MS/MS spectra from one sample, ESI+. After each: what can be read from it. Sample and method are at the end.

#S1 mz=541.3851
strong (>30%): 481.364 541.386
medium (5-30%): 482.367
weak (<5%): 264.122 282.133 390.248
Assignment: Best ion formula, uncertain: C32H54NaO5+. Estimated probability 0.79. It comes off at 508 s.
Candidates for C32H54O5 [M+Na]+, with the chance of each: CC(=O)OC1CC2C3(C)CCC(O)C(C)(C)C3CCC2(C)C2(C)CCC(C3(C)CCC(C(C)(C)O)O3)C12 0.35; CC(=O)OC1CC2C(C3(C)CCC(C(C)(C)O)O3)CCC2(C)C2(C)CCC3C(C)(C)C(O)CCC3(C)C12 0.24; other 0.41
Peak assignments: 481.364 = C30H50NaO3+ (loss of C2H4O2); 541.386 = C32H54NaO5+ precursor

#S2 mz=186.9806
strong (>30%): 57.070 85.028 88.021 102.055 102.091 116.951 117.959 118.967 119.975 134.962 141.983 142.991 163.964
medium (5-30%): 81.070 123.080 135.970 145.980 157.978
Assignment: Precursor loses CO2 to 142.991. It comes off at 507 s.

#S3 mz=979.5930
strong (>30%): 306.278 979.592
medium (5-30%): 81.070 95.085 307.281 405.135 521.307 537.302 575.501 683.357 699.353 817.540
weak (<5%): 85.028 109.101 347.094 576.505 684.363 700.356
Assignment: Precursor loses C6H10O5 to 817.540. Fragments with one fitting formula: 109.101 C8H13+, 95.085 C7H11+, 85.028 C4H5O2+, 81.070 C6H9+. It comes off at 508 s.

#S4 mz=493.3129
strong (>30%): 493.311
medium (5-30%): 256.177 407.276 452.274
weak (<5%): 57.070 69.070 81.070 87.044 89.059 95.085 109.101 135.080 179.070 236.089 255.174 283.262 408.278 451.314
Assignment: Fragments with one fitting formula: 135.080 C9H11O+, 109.101 C8H13+, 95.085 C7H11+, 89.059 C4H9O2+, 87.044 C4H7O2+, 81.070 C6H9+, 57.070 C4H9+. It comes off at 512 s.

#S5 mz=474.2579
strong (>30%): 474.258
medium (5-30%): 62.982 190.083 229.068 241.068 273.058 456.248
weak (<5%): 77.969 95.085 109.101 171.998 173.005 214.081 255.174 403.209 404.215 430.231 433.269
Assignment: Precursor loses H2O to 456.248. Fragments with one fitting formula: 109.101 C8H13+, 95.085 C7H11+. It comes off at 506 s.

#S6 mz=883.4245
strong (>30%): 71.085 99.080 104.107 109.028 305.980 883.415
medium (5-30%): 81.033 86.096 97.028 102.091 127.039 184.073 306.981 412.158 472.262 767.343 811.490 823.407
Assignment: Fragments with one fitting formula: 127.039 C6H7O3+, 109.028 C6H5O2+, 104.107 C5H14NO+, 102.091 C5H12NO+, 99.080 C6H11O+, 97.028 C5H5O2+, 86.096 C5H12N+, 81.033 C5H5O+, 71.085 C5H11+. It comes off at 518 s.

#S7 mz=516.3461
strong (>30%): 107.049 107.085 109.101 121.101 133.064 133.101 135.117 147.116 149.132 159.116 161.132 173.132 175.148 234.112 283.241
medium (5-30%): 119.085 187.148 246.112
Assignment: Candidate ion formulas, none certain: C34H46NO3+ (score 0.89, explains 97%). Assuming C34H46NO3+: peaks explained: 283.241 C21H31+, 246.112 C14H16NO3+, 234.112 C13H16NO3+, 187.148 C14H19+, 175.148 C13H19+, 173.132 C13H17+, 161.132 C12H17+, 159.116 C12H15+, 149.132 C11H17+, 147.116 C11H15+, 135.117 C10H15+, 133.101 C10H13+, 133.064 C9H9O+, 121.101 C9H13+, 119.085 C9H11+, 109.101 C8H13+, 107.085 C8H11+, 107.049 C7H7O+. It comes off at 504 s.

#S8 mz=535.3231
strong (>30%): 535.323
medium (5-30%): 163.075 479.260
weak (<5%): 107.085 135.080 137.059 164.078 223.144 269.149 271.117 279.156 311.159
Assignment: C28H48NaO8+; most likely C28H48O8 as [M+Na]+. No structure assigned. Another ion of the same compound would help confirm this. Estimated probability 0.82. It comes off at 524 s.
Peak assignments: 107.085 = C8H11+; 135.080 = C9H11O+; 137.059 = C8H9O2+; 163.075 = C10H11O2+; 271.117 = C13H19O6+; 279.156 = C14H24NaO4+; 479.260 = C24H40NaO8+ (loss of C4H8); 535.323 = C28H48NaO8+ precursor

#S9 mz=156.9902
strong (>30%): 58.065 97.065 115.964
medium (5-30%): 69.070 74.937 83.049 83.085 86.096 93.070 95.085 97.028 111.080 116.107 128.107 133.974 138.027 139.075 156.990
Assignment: Not annotated. It comes off at 519 s.

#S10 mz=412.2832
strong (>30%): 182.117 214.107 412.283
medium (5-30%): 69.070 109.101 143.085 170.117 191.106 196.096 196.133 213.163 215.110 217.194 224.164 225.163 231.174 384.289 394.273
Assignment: Composition C26H38NO3+; not identified further. Class: Prenol lipids. Estimated probability 0.99. It comes off at 513 s.
Peak assignments: 69.070 = C5H9+; 109.101 = C8H13+; 143.085 = C11H11+; 170.117 = C9H16NO2+; 182.117 = C10H16NO2+; 191.106 = C12H15O2+; 196.096 = C10H14NO3+; 196.133 = C11H18NO2+; 213.163 = C16H21+ (loss of C10H17NO3); 217.194 = C16H25+ (loss of C10H13NO3); 224.164 = C13H22NO2+ (loss of C13H16O); 225.163 = C17H21+ (loss of C9H17NO3); 231.174 = C16H23O+ (loss of C10H15NO2); 384.289 = C25H38NO2+ (loss of CO); 394.273 = C26H36NO2+ (loss of H2O); 412.283 = C26H38NO3+ precursor

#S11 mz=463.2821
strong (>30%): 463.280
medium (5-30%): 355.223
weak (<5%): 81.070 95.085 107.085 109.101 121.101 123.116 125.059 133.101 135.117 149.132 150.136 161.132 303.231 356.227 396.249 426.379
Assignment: C28H40NaO4+; most likely C28H40O4 as [M+Na]+. No structure assigned. This scan alone may not settle the call. Estimated probability 0.73. It comes off at 511 s.
Candidates for C28H40O4 [M+Na]+, with the chance of each: Jiangxienone, CC(C)C(C)C=CC(C)C1CCC2C(=CC(=O)OC3(C)CCC=CC3=O)C(=O)CCC21C 0.23; CCCCCC=CCC1OC1C=CC(CC=CCCCC(=O)OC)OCc1ccccc1 0.04; C=CC1(C)CC(O)C2(C)C(C)CCC3(CCC(=O)C32)C(C)C1OCOCc1ccccc1 0.03; other 0.70
Peak assignments: 81.070 = C6H9+; 95.085 = C7H11+; 107.085 = C8H11+; 109.101 = C8H13+; 121.101 = C9H13+; 123.116 = C9H15+; 125.059 = C7H9O2+; 133.101 = C10H13+; 135.117 = C10H15+; 149.132 = C11H17+; 161.132 = C12H17+; 303.231 = C20H31O2+ (loss of C8H9NaO2); 355.223 = C21H32NaO3+ (loss of C7H8O); 463.280 = C28H40NaO4+ precursor

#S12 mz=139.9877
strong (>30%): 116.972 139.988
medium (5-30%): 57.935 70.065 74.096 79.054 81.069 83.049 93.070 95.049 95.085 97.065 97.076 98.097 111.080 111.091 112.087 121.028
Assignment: Unassigned. It comes off at 504 s.

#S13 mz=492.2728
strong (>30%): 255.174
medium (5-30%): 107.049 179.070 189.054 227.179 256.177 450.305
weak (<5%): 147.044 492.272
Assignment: Best ion formula, uncertain: C30H38NO5+. Estimated probability 0.59. It comes off at 506 s.
Peak assignments: 107.049 = C7H7O+; 147.044 = C9H7O2+; 179.070 = C10H11O3+; 189.054 = C11H9O3+; 227.179 = C17H23+; 255.174 = C18H23O+; 492.272 = C30H38NO5+ precursor

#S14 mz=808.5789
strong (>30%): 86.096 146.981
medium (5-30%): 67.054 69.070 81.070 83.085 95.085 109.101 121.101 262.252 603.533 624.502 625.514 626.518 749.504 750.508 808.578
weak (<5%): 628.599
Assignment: C44H84NNaO8P+; most likely C44H84NO8P as [M+Na]+. No structure assigned. Class: Glycerophospholipids. Estimated probability 0.71. It comes off at 507 s.
Peak assignments: 67.054 = C5H7+; 69.070 = C5H9+; 81.070 = C6H9+; 83.085 = C6H11+; 86.096 = C5H12N+; 95.085 = C7H11+; 109.101 = C8H13+; 121.101 = C9H13+; 146.981 = C2H5NaO4P+; 262.252 = C18H32N+; 808.578 = C44H84NNaO8P+ precursor

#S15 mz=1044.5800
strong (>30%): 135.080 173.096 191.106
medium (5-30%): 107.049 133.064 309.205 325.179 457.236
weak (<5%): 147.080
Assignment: C63H82NO12+; most likely C63H78O12 as [M+NH4]+. No structure assigned. Estimated probability 0.77. It comes off at 515 s.
Peak assignments: 107.049 = C7H7O+; 133.064 = C9H9O+; 135.080 = C9H11O+; 147.080 = C10H11O+; 173.096 = C12H13O+; 191.106 = C12H15O2+; 309.205 = C18H29O4+; 325.179 = C21H25O3+; 457.236 = C30H33O4+

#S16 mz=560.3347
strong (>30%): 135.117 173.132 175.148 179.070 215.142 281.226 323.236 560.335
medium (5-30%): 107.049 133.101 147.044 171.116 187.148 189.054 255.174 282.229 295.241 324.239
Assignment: Best ion formula, uncertain: C35H46NO5+. This scan alone may not settle the call. Estimated probability 0.72. It comes off at 503 s.
Peak assignments: 107.049 = C7H7O+; 133.101 = C10H13+; 135.117 = C10H15+; 147.044 = C9H7O2+; 171.116 = C13H15+; 173.132 = C13H17+; 175.148 = C13H19+; 179.070 = C10H11O3+; 187.148 = C14H19+; 189.054 = C11H9O3+; 215.142 = C15H19O+; 255.174 = C18H23O+; 281.226 = C21H29+; 295.241 = C22H31+; 323.236 = C23H31O+; 560.335 = C35H46NO5+ precursor

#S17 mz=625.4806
strong (>30%): 123.044 165.091
medium (5-30%): 69.070 81.070 93.070 95.085 107.085 109.101 119.085 121.101 123.080 123.116 133.101 135.116 137.096 149.132 153.127 161.132
Assignment: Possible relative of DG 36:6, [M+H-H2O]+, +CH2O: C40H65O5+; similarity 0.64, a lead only. Candidate ion formulas, none certain: C40H65O5+ (score 0.88, explains 100%). Assuming C40H65O5+: fragments: 165.091 C10H13O2+, 161.132 C12H17+, 153.127 C10H17O+, 149.132 C11H17+, 137.096 C9H13O+, 135.116 C10H15+, 133.101 C10H13+, 123.116 C9H15+, 123.080 C8H11O+, 123.044 C7H7O2+, 121.101 C9H13+, 119.085 C9H11+, 109.101 C8H13+, 107.085 C8H11+, 95.085 C7H11+, 93.070 C7H9+, 81.070 C6H9+, 69.070 C5H9+. It comes off at 519 s.

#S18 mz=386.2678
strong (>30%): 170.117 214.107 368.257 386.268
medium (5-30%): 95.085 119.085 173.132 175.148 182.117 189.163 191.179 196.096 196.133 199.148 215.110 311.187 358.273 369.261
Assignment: C24H36NO3+; most likely C24H35NO3 as [M+H]+. No structure assigned. Estimated probability 0.92. It comes off at 515 s.
Peak assignments: 95.085 = C7H11+; 119.085 = C9H11+; 170.117 = C9H16NO2+; 173.132 = C13H17+; 175.148 = C13H19+; 182.117 = C10H16NO2+; 189.163 = C14H21+ (loss of C10H15NO3); 191.179 = C14H23+ (loss of C10H13NO3); 196.096 = C10H14NO3+ (loss of C14H22); 196.133 = C11H18NO2+ (loss of C13H18O); 199.148 = C15H19+ (loss of C9H17NO3); 358.273 = C23H36NO2+ (loss of CO); 368.257 = C24H34NO2+ (loss of H2O); 386.268 = C24H36NO3+ precursor

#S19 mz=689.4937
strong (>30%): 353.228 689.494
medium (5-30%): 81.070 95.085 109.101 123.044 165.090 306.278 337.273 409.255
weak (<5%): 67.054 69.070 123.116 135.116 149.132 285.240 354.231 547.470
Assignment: Best ion formula, uncertain: C39H70NaO8+. Another ion of the same compound would help confirm this. Estimated probability 0.70. It comes off at 517 s.
Peak assignments: 67.054 = C5H7+; 69.070 = C5H9+; 81.070 = C6H9+; 95.085 = C7H11+; 109.101 = C8H13+; 123.044 = C7H7O2+; 123.116 = C9H15+; 135.116 = C10H15+; 149.132 = C11H17+; 165.090 = C10H13O2+; 337.273 = C21H37O3+; 353.228 = C18H34NaO5+; 409.255 = C21H38NaO6+; 689.494 = C39H70NaO8+ precursor

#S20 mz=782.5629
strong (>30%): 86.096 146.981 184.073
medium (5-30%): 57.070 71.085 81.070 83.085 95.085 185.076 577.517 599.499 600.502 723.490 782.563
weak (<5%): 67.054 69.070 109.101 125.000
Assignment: C42H82NNaO8P+; most likely C42H82NO8P as [M+Na]+. No structure assigned. Class: Glycerophospholipids. Estimated probability 0.73. It comes off at 515 s.
Peak assignments: 57.070 = C4H9+; 67.054 = C5H7+; 69.070 = C5H9+; 71.085 = C5H11+; 81.070 = C6H9+; 83.085 = C6H11+; 86.096 = C5H12N+; 95.085 = C7H11+; 109.101 = C8H13+; 146.981 = C2H5NaO4P+; 599.499 = C37H68NaO4+ (loss of C5H14NO4P); 723.490 = C39H73NaO8P+ (loss of C3H9N); 782.563 = C42H82NNaO8P+ precursor

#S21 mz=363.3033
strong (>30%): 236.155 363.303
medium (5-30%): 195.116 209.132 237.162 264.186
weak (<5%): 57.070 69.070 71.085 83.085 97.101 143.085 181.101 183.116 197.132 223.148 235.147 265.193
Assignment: Best ion formula, uncertain: C27H39+. Estimated probability 0.87. It comes off at 516 s.
Peak assignments: 57.070 = C4H9+; 69.070 = C5H9+; 71.085 = C5H11+; 83.085 = C6H11+; 97.101 = C7H13+; 143.085 = C11H11+; 181.101 = C14H13+ (loss of C13H26); 183.116 = C14H15+ (loss of C13H24); 195.116 = C15H15+ (loss of C12H24); 197.132 = C15H17+ (loss of C12H22); 209.132 = C16H17+ (loss of C11H22); 223.148 = C17H19+ (loss of C10H20); 235.147 = C18H19+ (loss of C9H20); 236.155 = C18H20+•; 264.186 = C20H24+•; 363.303 = C27H39+ precursor

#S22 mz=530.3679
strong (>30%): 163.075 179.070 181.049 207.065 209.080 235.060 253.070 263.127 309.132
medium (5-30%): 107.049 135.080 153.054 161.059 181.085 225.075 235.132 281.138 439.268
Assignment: C28H52NO8+; most likely C28H48O8 as [M+NH4]+. No structure assigned. Estimated probability 0.87. It comes off at 525 s.
Peak assignments: 107.049 = C7H7O+; 135.080 = C9H11O+; 153.054 = C8H9O3+; 161.059 = C10H9O2+; 163.075 = C10H11O2+; 179.070 = C10H11O3+; 181.049 = C9H9O4+; 181.085 = C10H13O3+; 207.065 = C11H11O4+; 209.080 = C11H13O4+; 225.075 = C11H13O5+; 235.060 = C12H11O5+; 235.132 = C14H19O3+; 253.070 = C12H13O6+; 263.127 = C15H19O4+; 281.138 = C15H21O5+

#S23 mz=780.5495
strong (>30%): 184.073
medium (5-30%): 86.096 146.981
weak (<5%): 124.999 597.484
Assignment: Likely the lipid PC 36:5 (C44H78NO8P, [M+H]+). Estimated probability 0.82. It comes off at 504 s.
Peak assignments: 86.096 = C5H12N+; 124.999 = C2H6O4P+; 184.073 = C5H15NO4P+; 597.484 = C32H70O7P+ (loss of C12H9NO)

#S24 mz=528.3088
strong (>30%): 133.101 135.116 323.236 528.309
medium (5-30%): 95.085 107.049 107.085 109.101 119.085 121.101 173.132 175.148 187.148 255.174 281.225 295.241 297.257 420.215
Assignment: C34H42NO4+; most likely C34H41NO4 as [M+H]+. No structure assigned. Estimated probability 0.86. It comes off at 520 s.
Candidates for C34H41NO4 [M+H]+, with the chance of each: Phomapyrrolidone B, CC1=CC2(C)C(=C(C)C3C4CC(C)CC(C)C4C4Oc5ccc(cc5)CC5C(O)=NC(=O)C5C(=O)C2C43)C1C 0.09; CC1=CC2(C)C(=C(C)C3C4CC(C)CC(C)C4C4Oc5ccc(cc5)CC5(O)C=C(C(=O)C2C43)C(O)=N5)C1C 0.08; C=CC(C)=CC1(C)C=C(C)C2C3CC(C)CC(C)C3C3Oc4ccc(cc4)CC4C(=O)NC(=O)C4C(=O)C1C32 0.04; other 0.79
Peak assignments: 95.085 = C7H11+; 107.049 = C7H7O+; 107.085 = C8H11+; 109.101 = C8H13+; 119.085 = C9H11+; 121.101 = C9H13+; 133.101 = C10H13+; 135.116 = C10H15+; 173.132 = C13H17+; 175.148 = C13H19+; 187.148 = C14H19+; 255.174 = C18H23O+; 281.225 = C21H29+; 295.241 = C22H31+; 297.257 = C22H33+; 323.236 = C23H31O+; 420.215 = C26H30NO4+ (loss of C8H12); 528.309 = C34H42NO4+ precursor

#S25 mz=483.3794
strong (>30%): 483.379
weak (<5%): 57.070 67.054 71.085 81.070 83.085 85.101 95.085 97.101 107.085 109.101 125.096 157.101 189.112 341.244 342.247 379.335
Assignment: Best ion formula, uncertain: C30H52NaO3+. Another ion of the same compound would help confirm this. Estimated probability 0.66. It comes off at 520 s.
Peak assignments: 57.070 = C4H9+; 67.054 = C5H7+; 71.085 = C5H11+; 81.070 = C6H9+; 83.085 = C6H11+; 85.101 = C6H13+; 95.085 = C7H11+; 97.101 = C7H13+; 107.085 = C8H11+; 109.101 = C8H13+; 125.096 = C8H13O+; 157.101 = C12H13+; 341.244 = C21H34NaO2+ (loss of C9H18O); 379.335 = C28H43+ (loss of C2H9NaO3); 483.379 = C30H52NaO3+ precursor

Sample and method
Organism: Alternaria
Instrument: Q Exactive
Study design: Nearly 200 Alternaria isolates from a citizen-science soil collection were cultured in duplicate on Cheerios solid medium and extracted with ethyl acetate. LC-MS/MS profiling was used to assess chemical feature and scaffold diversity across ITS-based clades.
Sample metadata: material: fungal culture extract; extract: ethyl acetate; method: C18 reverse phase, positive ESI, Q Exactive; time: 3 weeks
Dataset: Chemical and Genetic Fungal Diversity
